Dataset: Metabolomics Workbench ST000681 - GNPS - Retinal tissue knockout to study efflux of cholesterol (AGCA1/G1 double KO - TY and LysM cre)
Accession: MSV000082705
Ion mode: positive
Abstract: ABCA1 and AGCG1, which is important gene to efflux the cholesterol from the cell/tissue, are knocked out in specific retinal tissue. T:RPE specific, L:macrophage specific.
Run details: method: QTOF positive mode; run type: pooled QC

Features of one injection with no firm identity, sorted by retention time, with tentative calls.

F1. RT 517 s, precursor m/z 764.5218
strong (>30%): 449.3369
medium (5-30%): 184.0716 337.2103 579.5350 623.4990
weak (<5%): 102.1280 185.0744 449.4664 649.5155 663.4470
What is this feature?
Tentative composition C43H75NO8P+.
Peak assignments: m/z 449.3369 C24H50O5P+; m/z 579.5350 C37H71O4+

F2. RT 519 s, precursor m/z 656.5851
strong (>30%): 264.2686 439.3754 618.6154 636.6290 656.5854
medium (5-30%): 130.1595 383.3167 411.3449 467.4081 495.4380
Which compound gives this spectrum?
The ion is C39H78NO6+. Class: Glycerolipids.
Peak assignments: m/z 264.2686 C18H34N+; m/z 383.3167 C23H43O4+; m/z 411.3449 C25H47O4+; m/z 439.3754 C27H51O4+; m/z 467.4081 C29H55O4+; m/z 495.4380 C31H59O4+; m/z 656.5854 precursor

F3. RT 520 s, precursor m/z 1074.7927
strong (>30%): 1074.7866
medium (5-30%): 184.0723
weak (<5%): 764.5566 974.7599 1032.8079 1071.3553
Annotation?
Tentatively the lipid PC 58:12 (C66H108NO8P, [M+H]+). This ion alone may not settle the call.
Peak assignments: m/z 184.0723 C5H15NO4P+; m/z 1074.7866 precursor

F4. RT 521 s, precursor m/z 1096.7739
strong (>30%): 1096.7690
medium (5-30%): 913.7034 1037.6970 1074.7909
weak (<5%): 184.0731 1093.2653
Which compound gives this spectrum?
Tentative composition C66H108NNaO8P+.
Peak assignments: m/z 1037.6970 C63H99NaO8P+ (C3H9N lost); m/z 1096.7690 precursor

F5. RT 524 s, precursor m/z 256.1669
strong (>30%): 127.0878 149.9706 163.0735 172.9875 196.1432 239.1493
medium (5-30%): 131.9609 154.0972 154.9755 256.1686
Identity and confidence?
No annotation.

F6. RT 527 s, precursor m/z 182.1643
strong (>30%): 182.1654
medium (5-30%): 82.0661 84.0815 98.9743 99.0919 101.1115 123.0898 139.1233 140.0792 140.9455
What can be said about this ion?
Tentative composition C10H20N3+. This spectrum alone may not be enough to confirm it.

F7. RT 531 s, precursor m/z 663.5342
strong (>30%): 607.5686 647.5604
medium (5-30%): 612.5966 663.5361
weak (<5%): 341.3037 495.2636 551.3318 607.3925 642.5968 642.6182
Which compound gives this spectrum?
The ion is C39H76KO5+. This ion alone may not settle the call. Some main peaks are unassigned, so the spectrum may be mixed.

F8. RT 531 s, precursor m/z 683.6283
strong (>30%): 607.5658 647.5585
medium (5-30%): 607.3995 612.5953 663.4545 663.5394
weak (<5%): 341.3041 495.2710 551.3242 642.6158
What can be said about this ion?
The ion is C41H83N2O5+. This ion alone may not settle the call. Some main peaks are unassigned, so the spectrum may be mixed.

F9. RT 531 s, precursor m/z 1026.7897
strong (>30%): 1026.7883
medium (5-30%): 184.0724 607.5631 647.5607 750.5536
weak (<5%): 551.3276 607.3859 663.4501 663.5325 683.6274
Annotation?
Tentatively the lipid PC 54:8 (C62H108NO8P, [M+H]+).
Peak assignments: m/z 184.0724 C5H15NO4P+; m/z 607.5631 C39H75O4+; m/z 647.5607 C41H75O5+; m/z 1026.7883 precursor

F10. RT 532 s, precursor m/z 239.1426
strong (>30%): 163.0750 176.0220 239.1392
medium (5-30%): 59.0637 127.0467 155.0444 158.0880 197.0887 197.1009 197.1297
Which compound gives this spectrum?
Unassigned.

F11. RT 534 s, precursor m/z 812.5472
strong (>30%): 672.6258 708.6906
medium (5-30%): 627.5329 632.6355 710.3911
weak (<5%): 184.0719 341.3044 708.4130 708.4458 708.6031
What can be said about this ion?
Tentative composition C44H79NO10P+. Some main peaks are unassigned, so the spectrum may be mixed.

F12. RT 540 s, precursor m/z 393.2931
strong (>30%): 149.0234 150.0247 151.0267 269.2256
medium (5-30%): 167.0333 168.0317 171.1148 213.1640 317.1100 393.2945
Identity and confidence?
Unknown.

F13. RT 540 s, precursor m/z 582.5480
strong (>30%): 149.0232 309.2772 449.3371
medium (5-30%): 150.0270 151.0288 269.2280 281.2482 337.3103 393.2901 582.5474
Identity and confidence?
Tentative composition C36H72NO4+. This scan alone may not settle the call. Some main peaks are unassigned, so the spectrum may be mixed.

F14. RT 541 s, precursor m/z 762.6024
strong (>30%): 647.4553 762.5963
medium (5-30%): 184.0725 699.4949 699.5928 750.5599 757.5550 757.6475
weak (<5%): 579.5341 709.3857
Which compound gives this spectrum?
The ion is C42H85NO8P+.

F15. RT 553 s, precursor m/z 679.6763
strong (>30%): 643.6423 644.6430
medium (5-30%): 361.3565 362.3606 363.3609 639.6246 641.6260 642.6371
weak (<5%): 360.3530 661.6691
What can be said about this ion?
Likely inorganic or metal-containing ion.
